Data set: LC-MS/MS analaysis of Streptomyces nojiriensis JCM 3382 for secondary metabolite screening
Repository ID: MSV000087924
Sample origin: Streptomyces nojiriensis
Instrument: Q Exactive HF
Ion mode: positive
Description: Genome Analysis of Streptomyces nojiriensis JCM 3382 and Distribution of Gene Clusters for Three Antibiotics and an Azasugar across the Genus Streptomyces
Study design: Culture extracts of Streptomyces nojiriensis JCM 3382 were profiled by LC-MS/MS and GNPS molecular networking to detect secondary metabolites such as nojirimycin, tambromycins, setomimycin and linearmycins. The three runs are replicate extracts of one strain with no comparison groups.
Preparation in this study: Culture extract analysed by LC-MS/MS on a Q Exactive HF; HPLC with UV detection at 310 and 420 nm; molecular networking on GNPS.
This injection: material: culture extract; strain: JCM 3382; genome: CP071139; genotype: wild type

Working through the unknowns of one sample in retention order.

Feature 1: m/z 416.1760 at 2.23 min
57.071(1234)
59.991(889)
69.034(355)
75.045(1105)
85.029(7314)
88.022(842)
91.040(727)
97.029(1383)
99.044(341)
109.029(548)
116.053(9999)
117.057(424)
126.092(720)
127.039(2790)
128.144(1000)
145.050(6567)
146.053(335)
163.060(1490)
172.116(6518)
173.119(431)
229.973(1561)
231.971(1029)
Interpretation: Small ions: 145.050 C6H9O4+, 128.144 C8H18N+, 127.039 C6H7O3+, 126.092 C7H12NO+, 109.029 C6H5O2+, 97.029 C5H5O2+, 91.040 C3H7O3+, 85.029 C4H5O2+. No formula scored well. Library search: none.

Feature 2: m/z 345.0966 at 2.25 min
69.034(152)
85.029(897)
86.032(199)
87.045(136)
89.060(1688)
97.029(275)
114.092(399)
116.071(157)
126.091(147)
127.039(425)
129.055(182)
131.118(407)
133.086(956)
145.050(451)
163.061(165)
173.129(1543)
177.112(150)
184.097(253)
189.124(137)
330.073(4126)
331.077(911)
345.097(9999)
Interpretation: Small ions: 173.129 C8H17N2O2+, 145.050 C6H9O4+, 133.086 C6H13O3+, 131.118 C6H15N2O+, 127.039 C6H7O3+, 114.092 C6H12NO+, 97.029 C5H5O2+, 89.060 C4H9O2+. Often a marker: 133.086 (polyethylene glycol unit), 89.060 (polyethylene glycol unit); isomers are possible. No formula scored well. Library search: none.

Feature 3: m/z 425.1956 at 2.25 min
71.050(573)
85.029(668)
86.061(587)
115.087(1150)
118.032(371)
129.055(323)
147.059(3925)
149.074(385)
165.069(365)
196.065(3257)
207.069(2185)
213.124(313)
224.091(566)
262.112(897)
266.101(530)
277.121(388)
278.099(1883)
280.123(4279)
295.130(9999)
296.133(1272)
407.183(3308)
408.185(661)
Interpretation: Small ions: 115.087 C5H11N2O+, 86.061 C4H8NO+. No formula scored well. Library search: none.

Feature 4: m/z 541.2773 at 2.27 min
57.071(797) <C4H9+>
67.055(301)
69.071(884) <C5H9+>
71.086(559) <C5H11+>
81.034(308)
81.071(1030) <C6H9+>
83.086(868) <C6H11+>
85.102(482) <C6H13+>
89.060(243)
95.086(1339) <C7H11+>
97.102(798) <C7H13+>
98.985(1139) <H4O4P+>
109.029(519) <C6H5O2+>
109.102(815) <C8H13+>
111.117(657) <C8H15+>
123.117(630) <C9H15+>
125.133(254)
137.133(403) <C10H17+>
155.011(9999) <C3H8O5P+>
156.014(269)
299.258(3776) <C18H35O3+>
300.262(769)
Interpretation: A weak lead: LPI 15:0, C24H47O12P, [M+H-H2O]+.

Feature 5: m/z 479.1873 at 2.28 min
98.060(402) <C5H8NO+>
126.055(2319) <C6H8NO2+>
138.055(9999) <C7H8NO2+>
139.058(709)
144.066(1963) <C6H10NO3+>
168.066(4401) <C8H10NO3+>
169.069(356)
186.076(3657) <C8H12NO4+>
187.080(243)
204.087(3159) <C8H14NO5+>
205.090(233)
Interpretation: [M+H-H2O]+ of C19H32N2O13; probably (NAG)(NAM)-None, CC(=O)NC1C(OC2C(CO)OC(O)C(NC(C)=O)C2OC(C)C(=O)O)OC(CO)C(O)C1O or a near isomer. Likely class: Organooxygen compounds.
Ranked candidates: 0.48 (NAG)(NAM)-None, CC(=O)NC1C(OC2C(CO)OC(O)C(NC(C)=O)C2OC(C)C(=O)O)OC(CO)C(O)C1O as [M+H-H2O]+ | 0.07 (NAG)(anNAM)-None, CC(=O)NC1C(OC2C3COC(O3)C(NC(C)=O)C2OC(C)C(=O)O)OC(CO)C(O)C1O as [M+H]+ | 0.07 beta-MurNAc-(1->4)-GlcpNAc, CC(=O)NC1C(O)OC(CO)C(OC2OC(CO)C(O)C(OC(C)C(=O)O)C2NC(C)=O)C1O as [M+H-H2O]+ | 0.03 CC(=O)NC1C(OC(=O)C(C)OC2C(O)C(CO)OC(O)C2NC(C)=O)OC(CO)C(O)C1O as [M+H-H2O]+ | 0.35 other

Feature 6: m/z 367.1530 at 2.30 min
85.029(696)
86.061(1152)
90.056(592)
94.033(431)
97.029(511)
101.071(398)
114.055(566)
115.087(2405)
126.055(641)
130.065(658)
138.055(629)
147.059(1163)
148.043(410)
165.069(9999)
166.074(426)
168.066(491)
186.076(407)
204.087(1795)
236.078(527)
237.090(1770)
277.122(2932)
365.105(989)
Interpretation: Formula candidates: C14H27N2O7S+ (score 0.77, explains 92%). If right, neutral C14H26N2O7S, [M+H]+. If C14H27N2O7S+: fragments: 277.122 C11H21N2O4S+, 237.090 C8H17N2O4S+, 236.078 C8H14NO7+, 204.087 C8H14NO5+, 186.076 C8H12NO4+, 168.066 C8H10NO3+, 148.043 C5H10NO2S+, 147.059 C5H11N2OS+, 138.055 C7H8NO2+, 130.065 C9H8N+, 126.055 C6H8NO2+, 115.087 C5H11N2O+, 114.055 C5H8NO2+, 97.029 C5H5O2+, 94.033 C2H8NOS+, 90.056 C3H8NO2+, 86.061 C4H8NO+, 85.029 C4H5O2+. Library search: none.

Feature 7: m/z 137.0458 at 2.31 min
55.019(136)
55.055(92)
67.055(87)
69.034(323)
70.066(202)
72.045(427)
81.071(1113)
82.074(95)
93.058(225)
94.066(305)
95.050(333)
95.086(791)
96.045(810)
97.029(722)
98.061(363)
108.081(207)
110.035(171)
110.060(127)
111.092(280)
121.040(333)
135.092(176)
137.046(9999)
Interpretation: Ion formula probably C5H5N4O+.

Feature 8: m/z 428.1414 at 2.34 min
70.066(857) <C4H8N+>
85.029(215)
116.071(445) <C5H10NO2+>
147.059(438)
152.057(2008) <C5H6N5O+>
155.010(290)
196.065(541)
213.123(1295) <C10H17N2O3+>
214.127(224)
269.125(227)
278.088(501) <C10H16NO8+ (loss of C6H6N4O)>
280.123(577)
295.131(240)
296.099(9999) <C11H14N5O5+ (loss of C5H8O4)>
297.098(1093)
297.128(312)
313.274(256)
408.185(241)
409.179(205)
Interpretation: Ion C16H22N5O9+, likely [M+H]+ of C16H21N5O9; structure open. Likely class: Purine nucleosides. A better scan would help confirm this.

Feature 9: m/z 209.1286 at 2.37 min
56.050(1024) <C3H6N+ (loss of C8H11NO2)>
70.066(1474) <C4H8N+ (loss of C7H9NO2)>
80.050(806) <C5H6N+ (loss of C6H11NO2)>
81.034(5224) <C5H5O+ (loss of C6H12N2O)>
98.061(1954) <C5H8NO+ (loss of C6H9NO)>
100.040(1828) <C4H6NO2+ (loss of C7H11N)>
110.060(1462) <C6H8NO+ (loss of C5H9NO)>
111.044(485) <C6H7O2+ (loss of C5H10N2)>
125.071(514) <C6H9N2O+ (loss of C5H8O)>
128.071(3086) <C6H10NO2+ (loss of C5H7N)>
133.076(1018) <C8H9N2+ (loss of C3H8O2)>
144.066(3269)
150.092(456) <C9H12NO+ (loss of C2H5NO)>
151.087(1217) <C8H11N2O+ (loss of C3H6O)>
163.123(2627) <C10H15N2+ (loss of CH2O2)>
181.098(671) <C9H13N2O2+ (loss of C2H4)>
191.118(2866) <C11H15N2O+ (loss of H2O)>
192.032(464)
192.066(755)
193.017(922)
193.097(493) <C10H13N2O2+ (loss of CH4)>
209.129(9999) <C11H17N2O2+ (precursor)>
Interpretation: Ion formula probably C11H17N2O2+.

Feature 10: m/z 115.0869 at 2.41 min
55.055(241)
59.991(2178)
70.066(9999) <C4H8N+ (loss of CH3NO)>
71.069(332)
72.082(306)
73.048(1006)
74.097(438)
81.996(359)
88.022(2966)
91.002(359)
91.058(270)
92.000(223)
97.077(710) <C5H9N2+ (loss of H2O)>
98.061(381)
115.087(3313) <C5H11N2O+ (precursor)>
Interpretation: Ion C5H11N2O+, likely [M+H]+ of C5H10N2O; structure open.

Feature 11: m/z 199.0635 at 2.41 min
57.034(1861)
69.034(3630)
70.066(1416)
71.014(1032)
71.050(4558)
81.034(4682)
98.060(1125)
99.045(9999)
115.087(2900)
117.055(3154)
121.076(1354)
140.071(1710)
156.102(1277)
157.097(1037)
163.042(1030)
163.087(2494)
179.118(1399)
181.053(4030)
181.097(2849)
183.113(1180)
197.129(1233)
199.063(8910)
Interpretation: Mass differences fit H2O to 181.053, HCl to 163.087, 2 H2O to 163.042. Small ions: 163.087 C9H11N2O+, 121.076 C7H9N2+, 98.060 C5H8NO+. No formula scored well. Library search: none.

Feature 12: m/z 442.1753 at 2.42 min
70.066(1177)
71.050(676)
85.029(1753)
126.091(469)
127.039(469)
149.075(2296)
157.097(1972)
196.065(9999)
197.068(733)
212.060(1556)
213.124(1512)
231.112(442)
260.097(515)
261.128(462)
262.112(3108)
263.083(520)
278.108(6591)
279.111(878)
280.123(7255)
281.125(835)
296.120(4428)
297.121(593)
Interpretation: Mass differences fit C6H10O5 to 280.123, C6H12O6 to 262.112. Small ions: 157.097 C7H13N2O2+, 85.029 C4H5O2+. Formula candidates: C18H28N5O6S+ (score 0.14, explains 90%). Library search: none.

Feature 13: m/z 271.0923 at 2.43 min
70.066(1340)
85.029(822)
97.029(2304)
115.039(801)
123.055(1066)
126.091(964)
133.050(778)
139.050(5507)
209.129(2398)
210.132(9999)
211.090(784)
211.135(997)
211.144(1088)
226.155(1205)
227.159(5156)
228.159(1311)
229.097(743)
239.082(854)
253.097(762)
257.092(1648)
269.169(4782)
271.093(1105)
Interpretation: The ion is C11H15N2O6+. A better scan would help confirm this. Much of the strong signal is not assigned to this ion.

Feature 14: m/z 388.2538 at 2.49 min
70.066(583)
84.081(440)
85.029(833) <C4H5O2+>
87.045(462) <C4H7O2+>
89.060(9999) <C4H9O2+>
90.064(466)
97.029(695) <C5H5O2+>
116.071(294)
126.055(294)
126.092(3254)
127.039(548) <C6H7O3+>
133.086(6376) <C6H13O3+>
134.090(349)
143.034(410) <C6H7O4+>
145.050(539) <C6H9O4+>
177.112(1119) <C8H17O4+>
181.134(447)
189.124(565)
227.139(1095)
246.145(306)
353.171(1197)
371.183(1608)
Interpretation: Ion formula probably C16H38NO9+.

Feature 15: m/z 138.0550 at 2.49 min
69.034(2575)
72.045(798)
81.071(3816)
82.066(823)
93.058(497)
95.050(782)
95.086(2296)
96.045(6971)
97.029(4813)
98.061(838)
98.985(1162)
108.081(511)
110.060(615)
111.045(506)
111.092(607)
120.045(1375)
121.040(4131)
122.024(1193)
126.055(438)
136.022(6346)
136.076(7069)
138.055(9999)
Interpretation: Ion formula probably C7H8NO2+.

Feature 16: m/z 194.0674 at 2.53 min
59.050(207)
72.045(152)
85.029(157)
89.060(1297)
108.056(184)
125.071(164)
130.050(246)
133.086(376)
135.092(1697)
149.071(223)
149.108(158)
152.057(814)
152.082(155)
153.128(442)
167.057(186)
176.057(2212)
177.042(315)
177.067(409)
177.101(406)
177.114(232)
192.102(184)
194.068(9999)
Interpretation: Ion C7H8N5O2+, likely [M+H]+ of C7H7N5O2; structure open.

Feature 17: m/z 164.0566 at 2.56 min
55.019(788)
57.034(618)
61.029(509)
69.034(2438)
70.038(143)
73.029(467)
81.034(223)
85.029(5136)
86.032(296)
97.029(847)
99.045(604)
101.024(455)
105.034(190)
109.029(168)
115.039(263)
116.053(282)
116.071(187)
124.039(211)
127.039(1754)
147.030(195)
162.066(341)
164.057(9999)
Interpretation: Ion formula probably C6H6N5O+. The call may need more than this one scan.

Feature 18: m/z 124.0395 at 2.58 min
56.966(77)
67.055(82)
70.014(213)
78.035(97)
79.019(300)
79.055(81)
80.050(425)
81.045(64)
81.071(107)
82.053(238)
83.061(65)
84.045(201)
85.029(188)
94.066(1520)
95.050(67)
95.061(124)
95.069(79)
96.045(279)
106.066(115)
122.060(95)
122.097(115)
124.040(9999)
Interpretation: Ion formula probably C6H6NO2+. The call may need more than this one scan.

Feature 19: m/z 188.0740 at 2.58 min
70.066(450) <C4H8N+ (loss of C4H6O2S)>
84.045(312)
104.107(817)
112.076(550) <C6H10NO+ (loss of C2H4OS)>
123.965(360)
126.055(525) <C6H8NO2+ (loss of C2H6S)>
128.035(267)
130.050(326)
138.055(1038) <C7H8NO2+ (loss of CH6S)>
140.053(652) <C7H10NS+ (loss of CH4O2)>
140.071(583) <C7H10NO2+ (loss of CH4S)>
144.066(643)
144.102(282)
145.134(334)
146.081(388)
168.066(458)
169.060(265)
170.064(9999) <C8H12NOS+ (loss of H2O)>
171.067(798)
186.060(835)
186.076(1257)
188.074(1866) <C8H14NO2S+ (precursor)>
Interpretation: Ion C8H14NO2S+, likely [M+H]+ of C8H13NO2S; structure open.

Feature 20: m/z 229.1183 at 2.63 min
84.045(574) <C4H6NO+ (loss of C6H11NO3)>
115.087(492) <C5H11N2O+ (loss of C5H6O3)>
121.076(734) <C7H9N2+ (loss of C3H8O4)>
126.092(1229) <C7H12NO+ (loss of C3H5NO3)>
140.071(536) <C7H10NO2+ (loss of C3H7NO2)>
147.092(755) <C9H11N2+ (loss of CH6O4)>
151.087(1775) <C8H11N2O+ (loss of C2H6O3)>
163.087(730) <C9H11N2O+ (loss of CH6O3)>
165.103(705) <C9H13N2O+ (loss of CH2O2 + H2O)>
167.082(489) <C8H11N2O2+ (loss of C2H6O2)>
169.061(539) <C7H9N2O3+ (loss of C3H8O)>
175.087(1354) <C10H11N2O+ (loss of 3 H2O)>
181.097(812) <C9H13N2O2+ (loss of CH4O2)>
193.097(4458) <C10H13N2O2+ (loss of 2 H2O)>
195.040(5786)
195.077(597) <C9H11N2O3+ (loss of CH6O)>
211.108(5117) <C10H15N2O3+ (loss of H2O)>
212.067(2182)
212.091(496)
212.111(1032)
213.087(1343) <C9H13N2O4+ (loss of CH4)>
229.118(9999) <C10H17N2O4+ (precursor)>
Interpretation: Ion C10H17N2O4+, likely [M+H]+ of C10H16N2O4; structure open.

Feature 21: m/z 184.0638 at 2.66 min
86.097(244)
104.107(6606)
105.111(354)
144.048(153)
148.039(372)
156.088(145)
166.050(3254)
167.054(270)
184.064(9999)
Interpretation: Mass differences fit SO3 to 104.107. Small ions: 104.107 C5H14NO+. Often a marker: 104.107 (choline); isomers are possible. No formula scored well. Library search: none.

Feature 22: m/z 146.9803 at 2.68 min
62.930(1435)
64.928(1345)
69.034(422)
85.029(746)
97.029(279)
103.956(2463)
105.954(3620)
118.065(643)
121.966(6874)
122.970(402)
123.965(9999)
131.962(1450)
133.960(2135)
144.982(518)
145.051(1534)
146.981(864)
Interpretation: Likely inorganic or metal-containing ion.
